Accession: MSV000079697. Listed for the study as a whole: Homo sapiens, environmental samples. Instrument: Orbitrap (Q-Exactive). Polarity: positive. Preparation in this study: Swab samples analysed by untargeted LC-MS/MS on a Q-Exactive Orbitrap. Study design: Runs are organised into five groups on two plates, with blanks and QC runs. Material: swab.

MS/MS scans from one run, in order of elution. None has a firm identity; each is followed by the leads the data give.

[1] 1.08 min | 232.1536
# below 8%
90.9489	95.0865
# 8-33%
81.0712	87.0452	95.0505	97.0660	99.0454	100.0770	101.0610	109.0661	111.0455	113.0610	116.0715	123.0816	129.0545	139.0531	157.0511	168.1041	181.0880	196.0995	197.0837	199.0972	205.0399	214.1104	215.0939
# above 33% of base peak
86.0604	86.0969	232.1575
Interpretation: Mass differences fit C6H10O4 to 86.0969. Small ions: 116.0715 C5H10NO2+, 86.0969 C5H12N+, 86.0604 C4H8NO+. Commonly read as 86.0969 (leucine or isoleucine immonium), though other structures fit.

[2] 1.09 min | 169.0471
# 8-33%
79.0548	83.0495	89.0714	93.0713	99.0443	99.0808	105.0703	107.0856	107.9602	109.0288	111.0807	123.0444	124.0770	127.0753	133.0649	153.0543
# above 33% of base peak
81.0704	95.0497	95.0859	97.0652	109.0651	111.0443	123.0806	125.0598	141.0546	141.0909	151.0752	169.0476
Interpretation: Ion formula probably C6H10NaO4+. This scan alone may not settle the call.

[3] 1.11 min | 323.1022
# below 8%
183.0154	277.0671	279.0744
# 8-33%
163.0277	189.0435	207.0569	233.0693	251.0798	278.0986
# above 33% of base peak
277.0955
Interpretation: Likely metal adduct ion. (p = 0.51)

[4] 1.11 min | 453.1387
# below 8%
85.0296	119.9049	124.0483	140.0429	151.0408	189.0574	207.0675	292.0926	293.0358	438.1647
# 8-33%
140.0696	147.0456	165.0548 [C9H9O3+]	291.0859 [C15H15O6+]
# above 33% of base peak
123.0442 [C7H7O2+]	139.0388 [C7H7O3+]
Interpretation: [M+H]+ of C21H24O11; a weak lead is Catechin 7-O-glucopyranoside, OCC1OC(Oc2cc(O)c3c(c2)OC(c2ccc(O)c(O)c2)C(O)C3)C(O)C(O)C1O or something close to it. Class: Flavonoids. (p = 0.50).
Chance of each structure for C21H24O11 [M+H]+: 0.50 Catechin 7-O-glucopyranoside, OCC1OC(Oc2cc(O)c3c(c2)OC(c2ccc(O)c(O)c2)C(O)C3)C(O)C(O)C1O | 0.17 Catechin-5-O-glucoside, OCC1OC(Oc2cc(O)cc3c2CC(O)C(c2ccc(O)c(O)c2)O3)C(O)C(O)C1O | 0.07 Catechin 4'-O-glucopyranoside, OCC1OC(Oc2ccc(C3Oc4cc(O)cc(O)c4CC3O)cc2O)C(O)C(O)C1O | 0.05 Catechin 3'-glucoside, OCC1OC(Oc2cc(C3Oc4cc(O)cc(O)c4CC3O)ccc2O)C(O)C(O)C1O | 0.21 not listed

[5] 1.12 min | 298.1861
# below 8%
93.0708 [C7H9+]	147.0664 [C6H11O4+]	149.0609 [C9H9O2+]	218.9968	235.0611	254.1081	280.1235
# 8-33%
116.0710	121.0662	121.0859 [C5H13O3+]	131.0704 [C6H11O3+]	133.0658 [C9H9O+]	165.0562	193.0519	203.0251	219.0665	227.1574	235.1172 [C10H19O6+]	254.1345	281.0695
# above 33% of base peak
87.0445 [C4H7O2+]	89.0601 [C4H9O2+]	103.0393 [C4H7O3+]	133.0858	207.1224 [C9H19O5+]	221.0447	239.1490 [C10H23O6+]	253.1279 [C10H21O7+]
Interpretation: Ion C12H28NO7+, likely [M+NH4]+ of C12H24O7; structure open. This scan alone may not settle the call. (p = 0.90).
Chance of each structure for C12H24O7 [M+NH4]+: 0.43 CCOC(=O)COCCOCCOCCOCCO | 0.57 not listed

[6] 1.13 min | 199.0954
# below 8%
100.0760	107.0860 [C8H11+]	111.0443 [C6H7O2+]	111.0807 [C7H11O+]	112.0761	121.0651 [C8H9O+]	142.0861	146.9630	181.0492
# 8-33%
93.0703 [C7H9+]	97.0653 [C6H9O+]	99.0445 [C5H7O2+]	109.0651 [C7H9O+]	128.9508	135.0804 [C9H11O+]	137.0599 [C8H9O2+]	139.0753 [C8H11O2+]	141.0528	153.0910 [C9H13O2+]	154.0860	163.0750 [C10H11O2+]	164.0726	181.0880	199.0945 [precursor]
# above 33% of base peak
95.0495 [C6H7O+]	123.0442 [C7H7O2+]	140.0467 [C7H8O3+•]	155.0702 [C8H11O3+]
Interpretation: Ion formula probably C10H15O4+. This scan alone may not settle the call. (p = 0.79)

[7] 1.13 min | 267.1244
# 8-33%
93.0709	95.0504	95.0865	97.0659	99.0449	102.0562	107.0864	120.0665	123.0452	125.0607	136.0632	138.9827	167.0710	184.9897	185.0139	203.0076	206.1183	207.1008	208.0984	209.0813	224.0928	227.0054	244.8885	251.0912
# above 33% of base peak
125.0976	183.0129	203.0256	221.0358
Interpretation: Small ions: 167.0710 C9H11O3+, 120.0665 C4H10NO3+, 107.0864 C8H11+, 99.0449 C5H7O2+.

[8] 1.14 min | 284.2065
# below 8%
90.0634	134.0892	151.0963 [C6H15O4+]	195.1225	284.2061 [precursor]
# 8-33%
177.1119	240.1519
# above 33% of base peak
89.0602 [C4H9O2+]	133.0859	239.1486 [C10H23O6+]
Interpretation: [M+NH4]+ of C12H26O6; best candidate, uncertain: 3,6,9,12,15-Pentaoxaheptadecan-1-ol, CCOCCOCCOCCOCCOCCO. Class: Organooxygen compounds. (p = 0.55).
Chance of each structure for C12H26O6 [M+NH4]+: 0.55 3,6,9,12,15-Pentaoxaheptadecan-1-ol, CCOCCOCCOCCOCCOCCO | 0.45 not listed

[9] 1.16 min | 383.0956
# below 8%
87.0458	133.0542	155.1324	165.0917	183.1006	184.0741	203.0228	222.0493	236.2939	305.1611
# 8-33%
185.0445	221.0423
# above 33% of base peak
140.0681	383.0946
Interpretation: Ion formula C15H20NaO10+; adduct and structure open.

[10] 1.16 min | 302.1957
# below 8%
81.0711	84.0819	86.0976	103.0959	111.0452	124.1211	125.0970	152.0438	163.0408	183.1015	193.0520	203.0236	285.0769
# 8-33%
123.0441 [C7H7O2+]	123.1170 [C9H15+]	137.0597 [C8H9O2+]	139.0408	147.0440 [C9H7O2+]	165.0545 [C9H9O3+]	181.0517
# above 33% of base peak
102.0917 [C5H12NO+]	151.0390 [C8H7O3+]	302.1957 [precursor]
Interpretation: Likely CC1(C)CC(OC(=O)CCC(=O)O)CC(C)(C)N1CCO (C15H27NO5, [M+H]+). (p = 0.70).
Chance of each structure for C15H27NO5 [M+H]+: 0.70 CC1(C)CC(OC(=O)CCC(=O)O)CC(C)(C)N1CCO | 0.30 not listed

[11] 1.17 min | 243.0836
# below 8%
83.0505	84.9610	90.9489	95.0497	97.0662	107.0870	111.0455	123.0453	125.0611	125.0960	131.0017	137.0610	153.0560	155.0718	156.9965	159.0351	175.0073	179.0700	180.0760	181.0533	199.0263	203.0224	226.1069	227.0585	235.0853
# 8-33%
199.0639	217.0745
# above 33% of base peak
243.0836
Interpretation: Ion formula C9H16NaO6+; adduct and structure open. Another ion of the same compound would help confirm this.

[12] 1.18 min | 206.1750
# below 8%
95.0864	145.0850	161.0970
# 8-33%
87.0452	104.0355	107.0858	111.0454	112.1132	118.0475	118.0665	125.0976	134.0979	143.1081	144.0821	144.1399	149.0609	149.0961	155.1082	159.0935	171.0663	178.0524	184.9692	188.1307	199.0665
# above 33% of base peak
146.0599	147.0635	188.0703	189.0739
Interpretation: Ion formula probably C10H24NO3+. This scan alone may not settle the call. Some main peaks are unassigned, so the spectrum may be mixed.

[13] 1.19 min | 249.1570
# below 8%
81.0710	83.0499	87.0451	95.0501	99.0451	116.9674	123.0818	155.1078	162.0926	167.0717	190.1246	197.1197
# 8-33%
107.0858 [C8H11+]	125.0963	137.0767	183.0129	183.0990
# above 33% of base peak
136.0732 [C6H11NNaO+]
Interpretation: Ion formula probably C12H22N2NaO2+. (p = 0.78)

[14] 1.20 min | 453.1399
# below 8%
85.0294 [C4H5O2+]	124.0488	140.0697	151.0397	161.0611	163.0406	166.0596	207.0670	273.0786
# 8-33%
140.0424	147.0458	165.0546 [C9H9O3+]	292.0942
# above 33% of base peak
123.0442 [C7H7O2+]	139.0388 [C7H7O3+]	291.0855 [C15H15O6+]
Interpretation: [M+H]+ of C21H24O11; a weak lead is Catechin 7-O-glucopyranoside, OCC1OC(Oc2cc(O)c3c(c2)OC(c2ccc(O)c(O)c2)C(O)C3)C(O)C(O)C1O or something close to it. Class: Flavonoids. (p = 0.50).
Chance of each structure for C21H24O11 [M+H]+: 0.50 Catechin 7-O-glucopyranoside, OCC1OC(Oc2cc(O)c3c(c2)OC(c2ccc(O)c(O)c2)C(O)C3)C(O)C(O)C1O | 0.17 Catechin-5-O-glucoside, OCC1OC(Oc2cc(O)cc3c2CC(O)C(c2ccc(O)c(O)c2)O3)C(O)C(O)C1O | 0.07 Catechin 4'-O-glucopyranoside, OCC1OC(Oc2ccc(C3Oc4cc(O)cc(O)c4CC3O)cc2O)C(O)C(O)C1O | 0.05 Catechin 3'-glucoside, OCC1OC(Oc2cc(C3Oc4cc(O)cc(O)c4CC3O)ccc2O)C(O)C(O)C1O | 0.21 not listed

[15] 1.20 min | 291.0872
# below 8%
86.0975	95.0503	97.0290	101.0611	107.0869	109.0659	125.0971	129.0557	132.1033	143.1083	146.0609	163.0559	189.0560	193.0867	207.0483	215.0528	217.0306	251.0047
# 8-33%
111.0455	140.0439	147.0444 [C9H7O2+]	165.0545 [C9H9O3+]	207.0679	249.0452	263.0746	291.0853 [precursor]
# above 33% of base peak
123.0442 [C7H7O2+]	139.0389 [C7H7O3+]
Interpretation: [M+H]+ of C15H14O6; a weak lead is epicatechin, Oc1cc(O)c2c(c1)OC(c1ccc(O)c(O)c1)C(O)C2 or something close to it. Class: Flavonoids. (p = 0.63).
Chance of each structure for C15H14O6 [M+H]+: 0.42 epicatechin, Oc1cc(O)c2c(c1)OC(c1ccc(O)c(O)c1)C(O)C2 | 0.05 Oc1cc(O)c(CC2OC2c2ccc(O)c(O)c2)c(O)c1 | 0.53 not listed

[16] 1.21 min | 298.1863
# below 8%
99.0451 [C5H7O2+]	178.0878	220.0988
# 8-33%
87.0446 [C4H7O2+]	114.0927	121.0664	121.0874	131.0704 [C6H11O3+]	133.0660 [C9H9O+]	137.0611	149.0605 [C9H9O2+]	165.0543	193.0519	207.1230 [C9H19O5+]	222.0503	227.1572	235.0633	235.1209	259.0518	277.0626	280.1215
# above 33% of base peak
89.0602 [C4H9O2+]	103.0392 [C4H7O3+]	133.0860	221.0446	239.1484 [C10H23O6+]	253.1281 [C10H21O7+]	281.0662
Interpretation: Ion C12H28NO7+, likely [M+NH4]+ of C12H24O7; structure open. This scan alone may not settle the call. (p = 0.90).
Chance of each structure for C12H24O7 [M+NH4]+: 0.43 CCOC(=O)COCCOCCOCCOCCO | 0.57 not listed

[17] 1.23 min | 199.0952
# below 8%
81.0704 [C6H9+]	97.0652 [C6H9O+]	100.0762	118.0467	127.0756 [C7H11O2+]	137.0601 [C8H9O2+]	146.9614	163.0750 [C10H11O2+]
# 8-33%
93.0705 [C7H9+]	99.0444 [C5H7O2+]	99.0809 [C6H11O+]	107.0860 [C8H11+]	109.0652 [C7H9O+]	123.0442 [C7H7O2+]	128.9507	135.0806 [C9H11O+]	139.0753 [C8H11O2+]	141.0527	153.0908 [C9H13O2+]	154.0879	164.0726	171.0851	181.0493	181.0882	199.0974 [precursor]
# above 33% of base peak
95.0496 [C6H7O+]	140.0467 [C7H8O3+•]	155.0702 [C8H11O3+]
Interpretation: Ion C10H15O4+, likely [M+H]+ of C10H14O4; structure open. This scan alone may not settle the call. (p = 0.85)

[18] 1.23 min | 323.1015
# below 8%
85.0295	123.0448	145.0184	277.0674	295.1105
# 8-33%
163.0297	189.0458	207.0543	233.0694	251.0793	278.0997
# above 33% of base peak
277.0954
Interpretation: Likely metal adduct ion. (p = 0.51)

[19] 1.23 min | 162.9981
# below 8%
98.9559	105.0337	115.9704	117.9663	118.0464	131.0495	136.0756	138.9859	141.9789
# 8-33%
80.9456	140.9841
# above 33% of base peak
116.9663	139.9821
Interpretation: Likely inorganic or metal-containing ion. (p = 0.80)
